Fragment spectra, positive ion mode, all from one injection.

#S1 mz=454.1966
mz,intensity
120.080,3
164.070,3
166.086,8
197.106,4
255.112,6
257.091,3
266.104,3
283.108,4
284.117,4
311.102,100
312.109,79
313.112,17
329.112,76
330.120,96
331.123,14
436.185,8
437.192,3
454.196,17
Tentative formulas, best first: C24H28N3O6+ 0.09. RT = 4.7 min

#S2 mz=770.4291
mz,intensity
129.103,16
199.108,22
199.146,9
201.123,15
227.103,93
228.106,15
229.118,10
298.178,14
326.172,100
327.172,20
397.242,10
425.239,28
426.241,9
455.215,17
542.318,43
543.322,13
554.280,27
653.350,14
C35H60N7O12+; most likely C35H59N7O12 as [M+H]+. No structure assigned. RT = 4.5 min.
Peak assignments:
  129.103 C6H13N2O+
  199.108 C9H15N2O3+
  199.146 C10H19N2O2+
  201.123 C9H17N2O3+

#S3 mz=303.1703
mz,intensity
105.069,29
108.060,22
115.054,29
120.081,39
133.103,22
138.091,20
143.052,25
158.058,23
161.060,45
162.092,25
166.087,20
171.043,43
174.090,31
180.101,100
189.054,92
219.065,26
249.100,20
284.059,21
C17H23N2O3+; most likely C17H22N2O3 as [M+H]+. No structure assigned. A better scan would help confirm this. RT = 4.2 min.
Peak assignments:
  105.069 C8H9+
  115.054 C9H7+
  133.103 C10H13+
  138.091 C8H12NO+
  161.060 C10H9O2+
  162.092 C10H12NO+
  166.087 C9H12NO2+
  171.043 C11H7O2+
  174.090 C11H12NO+
  180.101 C10H14NO2+
  189.054 C11H9O3+

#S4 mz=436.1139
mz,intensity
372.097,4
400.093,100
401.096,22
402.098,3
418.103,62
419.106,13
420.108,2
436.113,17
Mass differences fit H2O to 418.103, 2 H2O to 400.093. Tentative formulas, best first: C20H19N3NaO7+ 0.35. RT = 4.6 min

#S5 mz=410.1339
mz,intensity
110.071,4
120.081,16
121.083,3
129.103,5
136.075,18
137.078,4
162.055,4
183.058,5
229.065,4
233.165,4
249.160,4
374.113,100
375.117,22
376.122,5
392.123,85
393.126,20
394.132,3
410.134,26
Tentative composition C21H20N3O6+. RT = 4.1 min.
Peak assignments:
  110.071 C5H8N3+
  136.075 C8H10NO+
  374.113 C21H16N3O4+ loss of 2 H2O
  392.123 C21H18N3O5+ loss of H2O
  410.134 C21H20N3O6+ precursor

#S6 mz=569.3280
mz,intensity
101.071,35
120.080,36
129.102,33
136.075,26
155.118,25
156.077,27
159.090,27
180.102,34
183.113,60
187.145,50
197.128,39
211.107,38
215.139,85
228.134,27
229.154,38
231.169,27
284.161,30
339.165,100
C26H45N6O8+; most likely C26H44N6O8 as [M+H]+. No structure assigned. A better scan would help confirm this. RT = 4.5 min.
Peak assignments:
  101.071 C4H9N2O+
  129.102 C6H13N2O+
  136.075 C8H10NO+
  155.118 C8H15N2O+
  156.077 C6H10N3O2+
  180.102 C10H14NO2+
  183.113 C9H15N2O2+
  187.145 C9H19N2O2+
  197.128 C10H17N2O2+
  215.139 C10H19N2O3+
  228.134 C10H18N3O3+
  284.161 C13H22N3O4+
Ranked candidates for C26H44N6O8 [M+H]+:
  CCC(C)C(NC(=O)C(CCC(N)=O)NC(=O)C(NC(=O)C1CCC(=O)N1)C(C)C)C(=O)NC(C(=O)O)C(C)C (in silico) (0.07)
  CC(C)CC(NC(=O)C(CCC(N)=O)NC(=O)C(NC(=O)C1CCC(=O)N1)C(C)C)C(=O)NC(C(=O)O)C(C)C (in silico) (0.03)
  other (0.90)

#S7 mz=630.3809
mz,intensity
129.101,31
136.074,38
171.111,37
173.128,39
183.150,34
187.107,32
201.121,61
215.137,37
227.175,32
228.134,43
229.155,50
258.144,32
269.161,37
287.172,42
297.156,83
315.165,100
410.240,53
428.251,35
C28H52N7O9+; most likely C28H51N7O9 as [M+H]+. No structure assigned. A better scan would help confirm this. RT = 3.9 min.
Peak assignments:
  173.128 C8H17N2O2+
  183.150 C10H19N2O+
  227.175 C12H23N2O2+
  228.134 C10H18N3O3+
  229.155 C11H21N2O3+
  287.172 C12H23N4O4+

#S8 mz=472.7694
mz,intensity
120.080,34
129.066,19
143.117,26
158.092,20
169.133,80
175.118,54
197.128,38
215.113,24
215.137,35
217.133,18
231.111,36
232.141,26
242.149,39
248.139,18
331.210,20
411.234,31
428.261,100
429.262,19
No annotation. RT = 4.1 min

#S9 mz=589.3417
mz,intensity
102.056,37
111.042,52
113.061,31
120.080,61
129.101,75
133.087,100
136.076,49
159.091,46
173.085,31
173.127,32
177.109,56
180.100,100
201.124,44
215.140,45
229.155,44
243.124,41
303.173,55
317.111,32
Fragments with one fitting formula: 102.056 C4H8NO2+. RT = 4.8 min

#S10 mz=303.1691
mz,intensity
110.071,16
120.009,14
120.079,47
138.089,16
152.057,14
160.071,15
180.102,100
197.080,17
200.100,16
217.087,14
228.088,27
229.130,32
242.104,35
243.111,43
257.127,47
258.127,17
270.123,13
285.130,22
Tentative composition C17H23N2O3+. A better scan would help confirm this. RT = 4.9 min

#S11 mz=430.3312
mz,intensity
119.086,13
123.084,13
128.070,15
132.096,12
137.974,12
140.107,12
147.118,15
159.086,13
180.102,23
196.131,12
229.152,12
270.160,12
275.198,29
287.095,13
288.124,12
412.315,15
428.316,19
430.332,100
Tentative composition C27H44NO3+. A better scan would help confirm this. RT = 5.3 min

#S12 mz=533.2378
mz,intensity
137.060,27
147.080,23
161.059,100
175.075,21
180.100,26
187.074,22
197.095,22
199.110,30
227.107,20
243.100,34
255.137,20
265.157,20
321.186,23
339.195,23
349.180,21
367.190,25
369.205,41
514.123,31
Tentative formulas, best first: C26H38NaO10+ 0.09; C23H37N2O12+ 0.08. RT = 4.8 min

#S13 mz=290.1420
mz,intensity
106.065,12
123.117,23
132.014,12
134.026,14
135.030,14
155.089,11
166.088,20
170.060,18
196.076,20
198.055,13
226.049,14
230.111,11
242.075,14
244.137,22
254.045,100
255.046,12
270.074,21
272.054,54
Ion formula C13H24NO4S+; adduct and structure open. A better scan would help confirm this. Much of the strong signal is not assigned to this ion. RT = 5.4 min

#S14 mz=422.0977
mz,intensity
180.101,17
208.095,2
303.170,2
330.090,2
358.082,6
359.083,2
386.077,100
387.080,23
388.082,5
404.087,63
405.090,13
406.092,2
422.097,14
Tentative composition C21H16N3O7+. RT = 4.5 min.
Peak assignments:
  358.082 C20H12N3O4+ loss of CH2O2 + H2O
  386.077 C21H12N3O5+ loss of 2 H2O
  404.087 C21H14N3O6+ loss of H2O
  422.097 C21H16N3O7+ precursor

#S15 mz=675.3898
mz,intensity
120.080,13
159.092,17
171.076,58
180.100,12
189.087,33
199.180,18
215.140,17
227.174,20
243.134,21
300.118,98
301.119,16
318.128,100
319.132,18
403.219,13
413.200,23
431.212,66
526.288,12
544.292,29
Not annotated. RT = 4.6 min

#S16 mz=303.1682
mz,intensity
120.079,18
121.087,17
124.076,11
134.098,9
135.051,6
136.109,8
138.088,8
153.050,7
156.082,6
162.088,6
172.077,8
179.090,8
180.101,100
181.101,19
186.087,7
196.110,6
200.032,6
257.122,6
Tentative composition C17H23N2O3+. A better scan would help confirm this. RT = 4.4 min.
Peak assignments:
  121.087 C5H13O3+
  124.076 C7H10NO+
  134.098 C9H12N+
  156.082 C11H10N+
  172.077 C11H10NO+
  180.101 C10H14NO2+
  181.101 C14H13+

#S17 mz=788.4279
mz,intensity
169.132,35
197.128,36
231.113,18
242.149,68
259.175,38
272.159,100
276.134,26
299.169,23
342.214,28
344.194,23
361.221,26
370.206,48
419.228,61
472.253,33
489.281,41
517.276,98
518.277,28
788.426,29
Tentative composition C37H58N9O10+. RT = 4.6 min.
Peak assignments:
  259.175 C11H23N4O3+
  788.426 C37H58N9O10+ precursor

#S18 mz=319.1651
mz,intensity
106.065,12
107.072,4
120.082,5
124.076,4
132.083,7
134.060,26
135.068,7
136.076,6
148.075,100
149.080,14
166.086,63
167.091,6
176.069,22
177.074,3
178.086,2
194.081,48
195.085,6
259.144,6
C17H23N2O4+; most likely C17H22N2O4 as [M+H]+. No structure assigned. RT = 4.8 min.
Peak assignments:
  106.065 C7H8N+
  107.072 C4H11O3+
  124.076 C7H10NO+
  132.083 C9H10N+
  134.060 C8H8NO+
  136.076 C8H10NO+
  148.075 C9H10NO+
  166.086 C9H12NO2+
  194.081 C10H12NO3+
  259.144 C15H19N2O2+ loss of C2H4O2

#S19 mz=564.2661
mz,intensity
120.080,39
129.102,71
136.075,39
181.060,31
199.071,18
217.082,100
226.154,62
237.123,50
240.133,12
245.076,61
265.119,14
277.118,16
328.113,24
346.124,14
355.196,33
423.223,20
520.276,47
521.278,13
Mass differences fit CO2 to 520.276. RT = 4.0 min

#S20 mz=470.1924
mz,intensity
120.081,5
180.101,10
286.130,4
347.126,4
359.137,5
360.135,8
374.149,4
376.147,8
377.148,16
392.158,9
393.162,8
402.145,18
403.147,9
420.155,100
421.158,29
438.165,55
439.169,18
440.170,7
Reads as metal adduct ion. RT = 4.6 min

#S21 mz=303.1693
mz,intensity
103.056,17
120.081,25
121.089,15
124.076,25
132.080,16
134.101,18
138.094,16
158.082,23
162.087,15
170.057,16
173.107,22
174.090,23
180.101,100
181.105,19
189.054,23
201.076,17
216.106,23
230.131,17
Tentative composition C17H23N2O3+. A better scan would help confirm this. RT = 4.3 min.
Peak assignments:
  103.056 C8H7+
  124.076 C7H10NO+
  132.080 C9H10N+
  158.082 C7H12NO3+
  173.107 C11H13N2+
  180.101 C10H14NO2+
  189.054 C11H9O3+

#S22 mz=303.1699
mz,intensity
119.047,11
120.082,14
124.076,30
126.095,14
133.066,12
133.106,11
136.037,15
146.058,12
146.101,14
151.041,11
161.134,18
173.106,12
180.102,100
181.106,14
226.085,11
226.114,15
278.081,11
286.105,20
Tentative composition C17H23N2O3+. A better scan would help confirm this. RT = 4.3 min.
Peak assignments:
  119.047 C3H7N2O3+
  124.076 C7H10NO+
  133.066 C9H9O+
  151.041 C8H7O3+
  161.134 C12H17+
  180.102 C10H14NO2+
  226.085 C14H12NO2+ loss of C3H11NO

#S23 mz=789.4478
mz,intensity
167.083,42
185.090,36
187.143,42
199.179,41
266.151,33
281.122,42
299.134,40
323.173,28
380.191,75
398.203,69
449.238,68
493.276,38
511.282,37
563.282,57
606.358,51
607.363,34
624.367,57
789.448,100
Tentative composition C38H61N8O10+. A better scan would help confirm this. RT = 4.9 min.
Peak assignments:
  167.083 C8H11N2O2+
  266.151 C13H20N3O3+
  789.448 C38H61N8O10+ precursor

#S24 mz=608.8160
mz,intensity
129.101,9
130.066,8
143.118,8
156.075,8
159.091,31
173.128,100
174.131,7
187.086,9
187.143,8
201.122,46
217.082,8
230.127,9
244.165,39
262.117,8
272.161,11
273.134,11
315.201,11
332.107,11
No confident match or formula. RT = 4.3 min

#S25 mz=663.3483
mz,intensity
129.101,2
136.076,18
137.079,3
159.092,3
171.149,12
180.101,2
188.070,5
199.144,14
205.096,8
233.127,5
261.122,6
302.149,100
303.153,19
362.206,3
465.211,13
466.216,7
[M+H]+ of C35H46N6O7; probably Tynorphin, CC(C)C(N)C(=O)NC(C(=O)NC(Cc1ccc(O)cc1)C(=O)N1CCCC1C(=O)NC(Cc1c[nH]c2ccccc12)C(=O)O)C(C)C or a near isomer. Likely class: Polypeptides. RT = 4.7 min.
Peak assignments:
  136.076 C8H10NO+
  171.149 C9H19N2O+
  199.144 C10H19N2O2+
Ranked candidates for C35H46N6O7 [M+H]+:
  Tynorphin, CC(C)C(N)C(=O)NC(C(=O)NC(Cc1ccc(O)cc1)C(=O)N1CCCC1C(=O)NC(Cc1c[nH]c2ccccc12)C(=O)O)C(C)C (0.75)
  other (0.25)

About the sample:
Organisms in the study include: Homo sapiens, Rattus norvegicus
Mass spectrometer: maXis
Preparation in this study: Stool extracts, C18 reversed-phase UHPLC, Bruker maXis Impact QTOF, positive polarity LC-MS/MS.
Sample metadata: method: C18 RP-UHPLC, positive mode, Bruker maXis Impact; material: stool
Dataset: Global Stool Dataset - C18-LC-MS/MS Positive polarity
